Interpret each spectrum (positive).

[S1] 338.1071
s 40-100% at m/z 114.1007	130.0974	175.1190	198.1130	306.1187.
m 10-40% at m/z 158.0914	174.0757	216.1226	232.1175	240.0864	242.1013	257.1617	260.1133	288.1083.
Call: Tentative formulas, best first: C12H20NO10+ (75% of fragment height). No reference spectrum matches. tR 0.2 min.

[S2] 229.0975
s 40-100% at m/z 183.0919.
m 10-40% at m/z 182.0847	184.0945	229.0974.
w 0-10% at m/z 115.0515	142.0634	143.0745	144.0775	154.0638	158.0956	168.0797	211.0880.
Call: [M+H]+ of C13H12N2O2, probably CC1=NC(C(=O)O)Cc2c1[nH]c1ccccc21. tR 2.9 min.
Structure candidates for C13H12N2O2 [M+H]+, most likely first: 0.71 CC1=NC(C(=O)O)Cc2c1[nH]c1ccccc21; 0.29 something else
Annotated peaks: m/z 158.0956 C11H12N+ (C2HNO2 lost); m/z 182.0847 C12H10N2+•; m/z 183.0919 C12H11N2+ (CH2O2 lost); m/z 229.0974 precursor

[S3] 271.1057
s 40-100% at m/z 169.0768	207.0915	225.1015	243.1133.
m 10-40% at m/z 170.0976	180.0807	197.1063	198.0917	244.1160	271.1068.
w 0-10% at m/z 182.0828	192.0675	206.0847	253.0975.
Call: Reads as calcium adduct ion (CaC9H19N4O3+). tR 3.9 min.

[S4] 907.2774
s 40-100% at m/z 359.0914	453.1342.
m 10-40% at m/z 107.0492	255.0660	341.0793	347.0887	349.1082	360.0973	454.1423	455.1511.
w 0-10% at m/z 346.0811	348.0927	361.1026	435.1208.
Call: [M+H]+ of C56H42O12; a weak lead is Oc1ccc(C2Oc3cc(O)cc4c3C2c2cc(O)cc(O)c2C(c2ccc(O)cc2)C4c2cc(C3c4c(O)cc(O)cc4C4c5c(O)cc(O)cc5C3C4c3ccc(O)cc3)ccc2O)cc1 or something close to it. Likely class: 2-arylbenzofuran flavonoids. tR 4.8 min.
Structure candidates for C56H42O12 [M+H]+, most likely first: 0.23 Hopeaphenol, Oc1ccc(C2Oc3cc(O)cc4c3C2c2cc(O)cc(O)c2C(c2ccc(O)cc2)C4C2c3cc(O)cc4c3C(c3cc(O)cc(O)c3C2c2ccc(O)cc2)C(c2ccc(O)cc2)O4)cc1; 0.11 Oc1ccc(C2Oc3cc(O)cc(C=Cc4ccc(OC5c6cc(O)cc7c6C(c6cc(O)cc(O)c6C5c5ccc(O)cc5)C(c5ccc(O)cc5)O7)cc4)c3C2c2cc(O)cc(O)c2)cc1; 0.05 Oc1ccc(C2Oc3cc(O)cc4c3C2c2cc(O)cc(O)c2C(c2ccc(O)cc2)C4c2cc(C=C3c4cc(O)cc(O)c4C(c4cc(O)cc(O)c4)C3c3ccc(O)cc3)ccc2O)cc1; 0.05 Oc1ccc(C2Oc3cc(O)c4c5c3C2c2cc(O)cc(O)c2C(c2ccc(O)cc2)C5c2c(O)cc(O)c3c2C(C4c2ccc(O)cc2)C(c2cc(O)cc(O)c2)C3c2ccc(O)cc2)cc1; 0.05 Oc1ccc(C2Oc3cc(O)cc4c3C2c2cc(O)cc(O)c2C(c2ccc(O)cc2)C4c2cc(C3c4c(O)cc(O)cc4C4c5c(O)cc(O)cc5C3C4c3ccc(O)cc3)ccc2O)cc1; 0.51 something else
Annotated peaks: m/z 107.0492 C7H7O+; m/z 255.0660 C15H11O4+; m/z 341.0793 C22H13O4+; m/z 347.0887 C21H15O5+; m/z 349.1082 C21H17O5+; m/z 359.0914 C22H15O5+; m/z 435.1208 C28H19O5+; m/z 453.1342 C28H21O6+; m/z 454.1423 C28H22O6+•; m/z 455.1511 C28H23O6+

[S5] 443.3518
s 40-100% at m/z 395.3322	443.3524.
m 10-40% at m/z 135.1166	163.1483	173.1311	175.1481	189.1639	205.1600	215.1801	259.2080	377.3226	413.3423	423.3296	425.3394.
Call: C29H47O3+; most likely C29H46O3 as [M+H]+. No structure assigned. tR 7.1 min.
Annotated peaks: m/z 135.1166 C10H15+; m/z 163.1483 C12H19+; m/z 175.1481 C13H19+; m/z 189.1639 C14H21+; m/z 215.1801 C16H23+; m/z 395.3322 C28H43O+ (CH4O2 lost); m/z 413.3423 C28H45O2+ (CH2O lost); m/z 425.3394 C29H45O2+ (H2O lost); m/z 443.3524 precursor

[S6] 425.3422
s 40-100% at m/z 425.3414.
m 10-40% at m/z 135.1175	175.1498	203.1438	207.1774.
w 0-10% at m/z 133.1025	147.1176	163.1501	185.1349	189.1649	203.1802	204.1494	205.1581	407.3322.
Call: Best ion formula, uncertain: C29H45O2+. tR 7.3 min.
Structure candidates, most likely first: 0.19 CC1(C)C=C2C3=CCC4C5(C)CCC(O)C(C)(C)C5CCC4(C)C3(C)CC(=O)C2CC1 as [M+H]+; 0.08 Clerodolone, C=C(C)C1(O)CCC2CCC3(C)C(C(=O)CC4C5(C)CCC(O)C(C)(C)C5CCC43C)C21 as [M+H-H2O]+; 0.73 something else
Annotated peaks: m/z 135.1175 C10H15+; m/z 147.1176 C11H15+; m/z 203.1438 C14H19O+; m/z 203.1802 C15H23+; m/z 205.1581 C14H21O+; m/z 407.3322 C29H43O+ (H2O lost); m/z 425.3414 precursor

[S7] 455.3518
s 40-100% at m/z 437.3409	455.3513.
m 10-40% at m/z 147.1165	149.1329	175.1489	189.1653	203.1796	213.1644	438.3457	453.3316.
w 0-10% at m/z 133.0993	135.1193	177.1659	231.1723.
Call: C30H47O3+; most likely C30H46O3 as [M+H]+. No structure assigned. tR 7.8 min.
Structure candidates for C30H46O3 [M+H]+, most likely first: 0.10 Betulonic acid, C=C(C)C1CCC2(C(=O)O)CCC3(C)C(CCC4C5(C)CCC(=O)C(C)(C)C5CCC43C)C12; 0.90 something else
Annotated peaks: m/z 147.1165 C11H15+; m/z 149.1329 C11H17+; m/z 175.1489 C13H19+; m/z 203.1796 C15H23+; m/z 213.1644 C16H21+; m/z 437.3409 C30H45O2+ (H2O lost); m/z 455.3513 precursor

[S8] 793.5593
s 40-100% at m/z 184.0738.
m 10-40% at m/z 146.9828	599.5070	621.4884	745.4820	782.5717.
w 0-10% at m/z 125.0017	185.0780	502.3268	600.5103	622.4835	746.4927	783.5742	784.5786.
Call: Best ion formula, uncertain: C45H79NO8P+. The selected precursor is its M+1 isotope peak. tR 9.4 min.

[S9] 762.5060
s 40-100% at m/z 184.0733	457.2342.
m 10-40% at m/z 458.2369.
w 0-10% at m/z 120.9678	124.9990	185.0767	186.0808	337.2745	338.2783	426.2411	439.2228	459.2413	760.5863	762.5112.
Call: The ion is C41H74NNaO8P+. Likely class: Glycerophospholipids. tR 9.7 min.
Annotated peaks: m/z 337.2745 C21H37O3+; m/z 426.2411 C22H37NO5P+; m/z 762.5112 precursor

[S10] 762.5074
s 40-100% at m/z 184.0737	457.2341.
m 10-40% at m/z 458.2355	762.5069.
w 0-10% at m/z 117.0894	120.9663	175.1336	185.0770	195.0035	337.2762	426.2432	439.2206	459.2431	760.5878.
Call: The ion is C41H74NNaO8P+. tR 10.1 min.

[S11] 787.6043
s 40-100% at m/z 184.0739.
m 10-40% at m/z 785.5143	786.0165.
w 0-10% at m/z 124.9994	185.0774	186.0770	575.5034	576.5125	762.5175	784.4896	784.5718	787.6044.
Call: Best ion formula, uncertain: C44H85NO8P+. Likely class: Glycerophospholipids. The selected precursor is its M+1 isotope peak. tR 10.4 min.

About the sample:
Source given for the study: food metagenome
MS platform: maXis
Method: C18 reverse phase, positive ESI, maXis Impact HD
Extract: ethanol-water
Material: food
Study: GFOP - Food - Plate1-26;28
Keywords: Food, Global FoodOmics, GFOP, Beverage
